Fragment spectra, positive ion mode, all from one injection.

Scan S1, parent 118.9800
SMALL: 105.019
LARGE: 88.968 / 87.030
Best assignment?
Likely inorganic or metal-containing ion. This scan alone may not settle the call. Eluted at 790 s.

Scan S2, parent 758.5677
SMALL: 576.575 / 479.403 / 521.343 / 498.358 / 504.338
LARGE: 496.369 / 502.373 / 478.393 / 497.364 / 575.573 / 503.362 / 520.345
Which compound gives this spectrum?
Tentatively the lipid PC 34:2 (C42H80NO8P, [M+H]+). This scan alone may not settle the call. Eluted at 791 s.
Peaks: 498.358: C24H53NO7P+ | 520.345: C26H51NO7P+

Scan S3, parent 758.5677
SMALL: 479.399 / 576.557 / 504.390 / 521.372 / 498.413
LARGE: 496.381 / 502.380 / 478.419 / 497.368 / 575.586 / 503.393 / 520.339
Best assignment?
Tentative composition C42H81NO8P+. This scan alone may not settle the call. Eluted at 792 s.

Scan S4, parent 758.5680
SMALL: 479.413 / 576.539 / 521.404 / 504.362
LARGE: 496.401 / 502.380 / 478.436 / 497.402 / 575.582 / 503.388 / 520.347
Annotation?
Tentatively the lipid PC 34:2 (C42H80NO8P, [M+H]+). This scan alone may not settle the call. Eluted at 793 s.
Peaks: 478.436: C27H61NO3P+ | 479.413: C30H55O4+ | 496.401: C29H54NO5+ | 503.388: C28H56O5P+ | 575.582: C39H75O2+

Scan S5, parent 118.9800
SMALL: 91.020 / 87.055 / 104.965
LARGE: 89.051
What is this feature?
Likely inorganic or metal-containing ion. This scan alone may not settle the call. Eluted at 793 s.

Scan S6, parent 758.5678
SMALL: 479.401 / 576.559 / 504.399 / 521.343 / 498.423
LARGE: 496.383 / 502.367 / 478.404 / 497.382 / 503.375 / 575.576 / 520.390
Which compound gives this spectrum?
Tentative composition C42H81NO8P+. This scan alone may not settle the call. Eluted at 794 s.
Peaks: 478.404: C26H57NO4P+ | 502.367: C27H53NO5P+ | 575.576: C39H75O2+

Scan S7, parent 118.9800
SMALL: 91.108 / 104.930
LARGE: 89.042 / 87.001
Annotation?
Likely inorganic or metal-containing ion. This scan alone may not settle the call. Eluted at 795 s.

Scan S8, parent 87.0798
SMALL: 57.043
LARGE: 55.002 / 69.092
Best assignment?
The ion is C5H11O+. This scan alone may not settle the call. Much of the strong signal is not assigned to this ion. Eluted at 796 s.

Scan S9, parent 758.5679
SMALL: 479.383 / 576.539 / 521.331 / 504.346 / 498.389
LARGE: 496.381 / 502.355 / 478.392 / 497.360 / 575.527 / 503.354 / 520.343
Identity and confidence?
Tentative composition C42H81NO8P+. Likely class: Glycerophospholipids. This scan alone may not settle the call. Eluted at 796 s.
Peaks: 478.392: C29H52NO4+ | 479.383: C26H56O5P+ | 497.360: C25H54O7P+ | 498.389: C25H57NO6P+ | 502.355: C23H53NO8P+ | 504.346: C26H51NO6P+ | 520.343: C26H51NO7P+

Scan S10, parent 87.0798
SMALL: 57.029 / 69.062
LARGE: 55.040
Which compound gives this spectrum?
The ion is C5H11O+. This scan alone may not settle the call. Much of the strong signal is not assigned to this ion. Eluted at 797 s.

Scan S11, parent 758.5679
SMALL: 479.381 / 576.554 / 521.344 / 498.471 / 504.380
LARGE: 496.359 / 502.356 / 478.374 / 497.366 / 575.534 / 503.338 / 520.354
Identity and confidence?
Tentative composition C42H81NO8P+. This scan alone may not settle the call. Eluted at 797 s.
Peaks: 498.471: C34H60NO+ | 504.380: C27H55NO5P+

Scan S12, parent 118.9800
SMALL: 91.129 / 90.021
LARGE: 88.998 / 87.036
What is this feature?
Likely inorganic or metal-containing ion. This scan alone may not settle the call. Eluted at 797 s.

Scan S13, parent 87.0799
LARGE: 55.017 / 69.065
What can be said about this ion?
The ion is C5H11O+. This scan alone may not settle the call. Much of the strong signal is not assigned to this ion. Eluted at 798 s.

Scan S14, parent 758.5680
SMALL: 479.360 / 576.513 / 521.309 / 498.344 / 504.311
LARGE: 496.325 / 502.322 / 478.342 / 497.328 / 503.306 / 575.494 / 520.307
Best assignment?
Tentative composition C42H81NO8P+. This scan alone may not settle the call. Eluted at 798 s.

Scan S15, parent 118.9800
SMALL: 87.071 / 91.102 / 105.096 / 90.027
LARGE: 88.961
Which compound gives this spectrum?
Likely inorganic or metal-containing ion. This scan alone may not settle the call. Eluted at 798 s.

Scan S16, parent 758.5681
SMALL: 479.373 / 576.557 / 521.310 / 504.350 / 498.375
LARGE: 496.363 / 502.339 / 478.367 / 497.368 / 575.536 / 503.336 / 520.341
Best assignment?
The ion is C42H81NO8P+. Eluted at 799 s.

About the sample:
Source: Homo sapiens
Mass spectrometer: LTQ Orbitrap Velos (Thermo Scientific)
Material: maternal plasma
Project: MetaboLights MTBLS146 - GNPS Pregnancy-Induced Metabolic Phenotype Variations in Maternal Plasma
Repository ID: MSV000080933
